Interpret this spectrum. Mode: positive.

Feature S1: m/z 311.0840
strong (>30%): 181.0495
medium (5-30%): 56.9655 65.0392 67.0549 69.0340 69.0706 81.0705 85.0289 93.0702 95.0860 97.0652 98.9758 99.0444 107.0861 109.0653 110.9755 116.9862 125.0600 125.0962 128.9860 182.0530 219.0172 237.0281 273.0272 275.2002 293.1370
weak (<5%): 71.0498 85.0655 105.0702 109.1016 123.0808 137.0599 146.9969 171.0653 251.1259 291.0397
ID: By mass alone: 107.0861 C8H11+, 95.0860 C7H11+, 93.0702 C7H9+, 85.0289 C4H5O2+, 81.0705 C6H9+, 69.0706 C5H9+, 69.0340 C4H5O+, 67.0549 C5H7+, 65.0392 C5H5+. Retention time: 3.0 min.

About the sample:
Instrument: Q Exactive Plus
Preparation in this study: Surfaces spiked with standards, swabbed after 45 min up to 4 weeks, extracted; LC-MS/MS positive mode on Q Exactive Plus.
Run type: pooled QC
Project: Swabbing Project Massive Documents data
